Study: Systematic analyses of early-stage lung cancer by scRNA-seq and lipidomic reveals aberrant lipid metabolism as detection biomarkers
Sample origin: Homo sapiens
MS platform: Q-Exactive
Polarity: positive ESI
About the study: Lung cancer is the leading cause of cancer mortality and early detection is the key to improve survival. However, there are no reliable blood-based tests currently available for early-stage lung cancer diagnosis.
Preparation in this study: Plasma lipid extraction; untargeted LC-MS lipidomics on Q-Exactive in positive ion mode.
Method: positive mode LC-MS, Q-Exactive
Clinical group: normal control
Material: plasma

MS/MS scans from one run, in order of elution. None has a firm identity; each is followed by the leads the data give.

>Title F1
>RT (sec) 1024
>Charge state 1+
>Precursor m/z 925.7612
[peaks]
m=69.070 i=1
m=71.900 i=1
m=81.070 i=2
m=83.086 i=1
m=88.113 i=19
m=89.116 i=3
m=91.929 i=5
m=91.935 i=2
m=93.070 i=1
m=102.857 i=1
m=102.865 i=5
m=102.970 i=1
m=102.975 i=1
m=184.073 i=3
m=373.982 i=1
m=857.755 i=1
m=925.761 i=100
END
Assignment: The ion is C57H106KO6+. This ion alone may not settle the call.

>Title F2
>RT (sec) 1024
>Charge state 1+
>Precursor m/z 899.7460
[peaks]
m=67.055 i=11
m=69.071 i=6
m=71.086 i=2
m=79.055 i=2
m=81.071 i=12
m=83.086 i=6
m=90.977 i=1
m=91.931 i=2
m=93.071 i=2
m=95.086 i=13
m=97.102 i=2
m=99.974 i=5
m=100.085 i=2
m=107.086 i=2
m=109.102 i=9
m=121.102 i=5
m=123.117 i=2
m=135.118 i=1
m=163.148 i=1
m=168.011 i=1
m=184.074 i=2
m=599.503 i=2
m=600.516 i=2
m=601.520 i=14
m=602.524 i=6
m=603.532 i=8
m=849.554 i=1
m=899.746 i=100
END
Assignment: Ion formula probably C55H104KO6+.

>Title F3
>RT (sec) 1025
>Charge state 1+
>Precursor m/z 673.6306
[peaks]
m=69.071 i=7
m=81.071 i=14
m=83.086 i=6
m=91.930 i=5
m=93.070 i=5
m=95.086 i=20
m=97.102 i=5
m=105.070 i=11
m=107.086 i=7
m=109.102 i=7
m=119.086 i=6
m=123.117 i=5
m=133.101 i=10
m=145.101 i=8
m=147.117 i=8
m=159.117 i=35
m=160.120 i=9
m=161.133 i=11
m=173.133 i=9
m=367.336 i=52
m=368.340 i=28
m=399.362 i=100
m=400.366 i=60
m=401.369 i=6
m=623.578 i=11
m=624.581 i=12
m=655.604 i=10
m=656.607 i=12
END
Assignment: C44H82NO3+; most likely C44H78O3 as [M+NH4]+. No structure assigned. Likely class: Steroids and steroid derivatives. What was isolated is the M+1 isotope of that ion.

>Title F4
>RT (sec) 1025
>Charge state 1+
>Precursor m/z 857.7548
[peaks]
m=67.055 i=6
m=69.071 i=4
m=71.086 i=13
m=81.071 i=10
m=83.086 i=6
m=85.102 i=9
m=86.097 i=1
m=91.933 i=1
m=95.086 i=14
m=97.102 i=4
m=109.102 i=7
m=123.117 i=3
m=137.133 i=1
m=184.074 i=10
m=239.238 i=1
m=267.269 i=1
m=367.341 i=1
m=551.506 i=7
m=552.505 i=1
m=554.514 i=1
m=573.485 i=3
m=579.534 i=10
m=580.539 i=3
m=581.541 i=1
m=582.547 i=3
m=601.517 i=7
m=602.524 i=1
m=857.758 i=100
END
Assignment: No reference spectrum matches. Formula: undetermined. Low-mass fragments fit 95.086 C7H11+, 81.071 C6H9+, 71.086 C5H11+.

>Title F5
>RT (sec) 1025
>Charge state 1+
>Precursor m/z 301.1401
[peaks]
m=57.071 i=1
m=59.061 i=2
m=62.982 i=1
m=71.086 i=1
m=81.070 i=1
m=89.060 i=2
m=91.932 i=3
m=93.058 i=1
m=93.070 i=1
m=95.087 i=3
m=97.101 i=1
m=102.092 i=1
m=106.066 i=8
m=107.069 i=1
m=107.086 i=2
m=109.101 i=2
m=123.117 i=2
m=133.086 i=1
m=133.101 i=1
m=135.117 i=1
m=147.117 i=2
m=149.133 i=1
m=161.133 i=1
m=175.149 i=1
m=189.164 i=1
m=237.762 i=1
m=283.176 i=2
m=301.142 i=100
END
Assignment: Ion formula probably C16H22NaO4+. This scan alone may not settle the call.

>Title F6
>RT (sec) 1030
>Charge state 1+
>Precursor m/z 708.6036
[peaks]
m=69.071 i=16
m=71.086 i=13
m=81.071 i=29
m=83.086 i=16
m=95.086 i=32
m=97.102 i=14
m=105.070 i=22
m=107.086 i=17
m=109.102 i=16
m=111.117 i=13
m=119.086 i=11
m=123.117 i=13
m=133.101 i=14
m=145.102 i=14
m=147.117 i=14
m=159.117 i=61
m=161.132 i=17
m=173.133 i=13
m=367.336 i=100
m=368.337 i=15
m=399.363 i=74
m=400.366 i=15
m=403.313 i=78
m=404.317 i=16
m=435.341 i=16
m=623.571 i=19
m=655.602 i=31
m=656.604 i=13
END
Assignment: Fragment formulas: 367.336 C27H43+, 159.117 C12H15+, 95.086 C7H11+. Ion formula probably C44H83ClNO3+.

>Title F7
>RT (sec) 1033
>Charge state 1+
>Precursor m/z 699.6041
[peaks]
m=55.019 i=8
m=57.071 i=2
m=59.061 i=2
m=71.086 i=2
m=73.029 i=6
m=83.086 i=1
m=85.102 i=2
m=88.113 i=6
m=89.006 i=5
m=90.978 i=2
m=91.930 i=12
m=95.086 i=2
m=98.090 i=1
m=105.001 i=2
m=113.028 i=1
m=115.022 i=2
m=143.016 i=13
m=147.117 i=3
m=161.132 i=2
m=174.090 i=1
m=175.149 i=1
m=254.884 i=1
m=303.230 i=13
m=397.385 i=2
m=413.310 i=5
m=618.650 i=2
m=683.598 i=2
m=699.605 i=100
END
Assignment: The ion is C47H80NaO2+. This scan alone may not settle the call.

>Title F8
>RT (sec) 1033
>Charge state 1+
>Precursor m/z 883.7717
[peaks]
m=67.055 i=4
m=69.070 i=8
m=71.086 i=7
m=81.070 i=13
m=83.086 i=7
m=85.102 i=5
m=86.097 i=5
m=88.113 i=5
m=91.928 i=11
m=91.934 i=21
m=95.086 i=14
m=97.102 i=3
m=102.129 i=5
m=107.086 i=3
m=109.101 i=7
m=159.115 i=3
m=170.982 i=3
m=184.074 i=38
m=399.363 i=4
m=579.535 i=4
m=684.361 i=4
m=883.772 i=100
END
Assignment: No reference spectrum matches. Formula: undetermined. Low-mass fragments fit 95.086 C7H11+, 81.070 C6H9+, 69.070 C5H9+.

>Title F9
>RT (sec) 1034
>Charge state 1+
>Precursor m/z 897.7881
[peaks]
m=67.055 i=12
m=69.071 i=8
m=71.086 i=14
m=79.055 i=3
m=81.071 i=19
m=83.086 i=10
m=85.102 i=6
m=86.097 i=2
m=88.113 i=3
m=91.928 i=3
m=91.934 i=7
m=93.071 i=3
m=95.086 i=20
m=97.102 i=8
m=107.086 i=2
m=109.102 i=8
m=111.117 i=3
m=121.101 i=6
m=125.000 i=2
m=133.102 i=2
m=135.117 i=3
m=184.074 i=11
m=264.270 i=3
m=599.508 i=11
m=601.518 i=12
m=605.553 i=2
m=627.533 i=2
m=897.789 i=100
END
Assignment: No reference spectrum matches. Formula: undetermined. Low-mass fragments fit 95.086 C7H11+, 81.071 C6H9+, 71.086 C5H11+.

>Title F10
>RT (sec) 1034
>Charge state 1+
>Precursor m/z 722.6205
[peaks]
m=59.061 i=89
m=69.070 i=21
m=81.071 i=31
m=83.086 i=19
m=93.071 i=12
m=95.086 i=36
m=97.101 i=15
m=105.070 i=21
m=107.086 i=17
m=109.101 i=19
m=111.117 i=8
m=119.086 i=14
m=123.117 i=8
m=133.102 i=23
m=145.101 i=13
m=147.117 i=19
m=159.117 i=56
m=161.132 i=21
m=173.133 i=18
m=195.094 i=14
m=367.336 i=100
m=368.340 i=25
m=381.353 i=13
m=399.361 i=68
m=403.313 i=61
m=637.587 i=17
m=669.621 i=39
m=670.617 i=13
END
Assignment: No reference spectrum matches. Formula: undetermined. Low-mass fragments fit 95.086 C7H11+, 81.071 C6H9+, 59.061 C2H7N2+.

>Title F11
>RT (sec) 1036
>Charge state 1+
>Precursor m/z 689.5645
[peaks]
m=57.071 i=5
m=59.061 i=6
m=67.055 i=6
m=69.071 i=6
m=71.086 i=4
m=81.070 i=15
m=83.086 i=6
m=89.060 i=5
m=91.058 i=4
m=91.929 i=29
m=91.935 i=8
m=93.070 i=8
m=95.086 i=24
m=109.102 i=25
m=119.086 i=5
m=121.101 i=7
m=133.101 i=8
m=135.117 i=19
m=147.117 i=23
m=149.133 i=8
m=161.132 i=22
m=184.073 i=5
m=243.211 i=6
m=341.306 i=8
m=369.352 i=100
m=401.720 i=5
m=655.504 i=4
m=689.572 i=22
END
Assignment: Main product ions: 369.352 C27H45+, 161.132 C12H17+, 147.117 C11H15+, 135.117 C10H15+, 109.102 C8H13+, 95.086 C7H11+. Likely the lipid CE 18:1 (C45H78O2, [M+K]+).

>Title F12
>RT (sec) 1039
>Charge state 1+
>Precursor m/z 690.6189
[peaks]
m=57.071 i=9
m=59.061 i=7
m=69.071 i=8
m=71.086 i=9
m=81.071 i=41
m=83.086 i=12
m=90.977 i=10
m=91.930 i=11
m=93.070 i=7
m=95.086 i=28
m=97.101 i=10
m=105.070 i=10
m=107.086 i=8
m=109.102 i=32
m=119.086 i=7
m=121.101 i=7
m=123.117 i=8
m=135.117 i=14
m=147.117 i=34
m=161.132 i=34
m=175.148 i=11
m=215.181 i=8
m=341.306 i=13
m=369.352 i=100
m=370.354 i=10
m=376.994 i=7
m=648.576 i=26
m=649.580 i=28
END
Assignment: Ion formula probably C45H81NNaO2+. This ion alone may not settle the call.

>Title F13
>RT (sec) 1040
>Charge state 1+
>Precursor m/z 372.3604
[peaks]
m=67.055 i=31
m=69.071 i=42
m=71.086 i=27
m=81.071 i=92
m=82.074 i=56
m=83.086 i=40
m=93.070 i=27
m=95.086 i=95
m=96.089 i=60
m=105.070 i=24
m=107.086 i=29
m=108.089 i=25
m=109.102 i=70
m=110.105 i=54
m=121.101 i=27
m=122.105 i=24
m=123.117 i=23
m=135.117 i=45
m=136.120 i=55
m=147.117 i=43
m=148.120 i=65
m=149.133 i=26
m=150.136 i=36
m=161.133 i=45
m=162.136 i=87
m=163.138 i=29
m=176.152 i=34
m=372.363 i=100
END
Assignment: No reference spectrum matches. Formula: undetermined. Low-mass fragments fit 109.102 C8H13+, 95.086 C7H11+, 81.071 C6H9+.

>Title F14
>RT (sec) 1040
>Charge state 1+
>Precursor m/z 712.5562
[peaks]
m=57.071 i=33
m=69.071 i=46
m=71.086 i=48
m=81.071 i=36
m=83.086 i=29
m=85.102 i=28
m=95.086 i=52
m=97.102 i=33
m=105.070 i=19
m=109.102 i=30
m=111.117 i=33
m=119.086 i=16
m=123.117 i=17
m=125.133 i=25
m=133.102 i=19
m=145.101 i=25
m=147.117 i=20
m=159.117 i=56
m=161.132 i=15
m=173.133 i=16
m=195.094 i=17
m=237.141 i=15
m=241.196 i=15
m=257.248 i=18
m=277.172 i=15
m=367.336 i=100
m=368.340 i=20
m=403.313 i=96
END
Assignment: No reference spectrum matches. Formula: undetermined. Low-mass fragments fit 95.086 C7H11+, 71.086 C5H11+, 69.071 C5H9+.

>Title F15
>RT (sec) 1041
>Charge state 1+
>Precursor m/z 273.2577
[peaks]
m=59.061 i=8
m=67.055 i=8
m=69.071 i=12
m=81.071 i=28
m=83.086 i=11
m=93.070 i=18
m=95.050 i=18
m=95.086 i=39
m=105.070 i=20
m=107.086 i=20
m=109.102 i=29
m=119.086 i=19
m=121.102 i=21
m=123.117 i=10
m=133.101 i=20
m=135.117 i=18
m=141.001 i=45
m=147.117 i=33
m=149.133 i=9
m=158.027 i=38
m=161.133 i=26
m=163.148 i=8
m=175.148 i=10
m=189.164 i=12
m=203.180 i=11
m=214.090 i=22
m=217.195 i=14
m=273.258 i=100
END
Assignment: Ion formula probably C20H33+.

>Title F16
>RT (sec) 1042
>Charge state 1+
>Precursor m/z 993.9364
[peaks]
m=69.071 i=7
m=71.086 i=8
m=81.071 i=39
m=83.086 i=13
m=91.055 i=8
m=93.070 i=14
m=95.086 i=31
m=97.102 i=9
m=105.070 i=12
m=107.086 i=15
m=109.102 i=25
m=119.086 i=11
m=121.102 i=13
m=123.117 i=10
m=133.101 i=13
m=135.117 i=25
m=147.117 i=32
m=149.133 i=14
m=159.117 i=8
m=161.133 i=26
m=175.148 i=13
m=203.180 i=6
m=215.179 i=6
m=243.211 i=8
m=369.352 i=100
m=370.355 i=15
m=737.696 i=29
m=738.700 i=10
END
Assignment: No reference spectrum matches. Formula: undetermined. Low-mass fragments fit 147.117 C11H15+, 95.086 C7H11+, 81.071 C6H9+.

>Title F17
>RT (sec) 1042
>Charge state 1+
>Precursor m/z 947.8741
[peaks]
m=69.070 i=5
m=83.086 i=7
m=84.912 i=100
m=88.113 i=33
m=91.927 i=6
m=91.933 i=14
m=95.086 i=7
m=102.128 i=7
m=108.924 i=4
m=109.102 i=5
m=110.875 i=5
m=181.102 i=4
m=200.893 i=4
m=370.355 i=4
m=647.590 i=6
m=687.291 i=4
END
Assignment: Ion formula probably C59H115N2O6+. This ion alone may not settle the call. Some main peaks are unassigned, so the spectrum may be mixed.

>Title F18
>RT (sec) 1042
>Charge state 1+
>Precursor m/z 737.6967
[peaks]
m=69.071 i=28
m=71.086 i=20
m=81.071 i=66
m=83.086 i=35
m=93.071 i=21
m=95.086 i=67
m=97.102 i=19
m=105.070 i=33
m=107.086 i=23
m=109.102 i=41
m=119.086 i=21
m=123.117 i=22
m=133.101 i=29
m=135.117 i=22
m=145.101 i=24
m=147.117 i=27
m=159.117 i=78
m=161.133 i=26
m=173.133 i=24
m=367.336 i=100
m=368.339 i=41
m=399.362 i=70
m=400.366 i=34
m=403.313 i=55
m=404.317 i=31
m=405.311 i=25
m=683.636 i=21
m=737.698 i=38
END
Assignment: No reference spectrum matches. Formula: undetermined. Low-mass fragments fit 159.117 C12H15+, 95.086 C7H11+, 81.071 C6H9+.

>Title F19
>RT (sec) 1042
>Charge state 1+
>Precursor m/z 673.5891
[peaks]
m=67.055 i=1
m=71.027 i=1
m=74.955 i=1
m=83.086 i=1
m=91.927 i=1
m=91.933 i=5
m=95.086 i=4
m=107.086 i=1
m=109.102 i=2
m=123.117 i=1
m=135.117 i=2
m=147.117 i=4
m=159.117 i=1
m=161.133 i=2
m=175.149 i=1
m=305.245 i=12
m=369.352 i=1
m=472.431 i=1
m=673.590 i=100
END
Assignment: C45H78NaO2+; most likely C45H78O2 as [M+Na]+. No structure assigned. Likely class: Steroids and steroid derivatives. This scan alone may not settle the call.
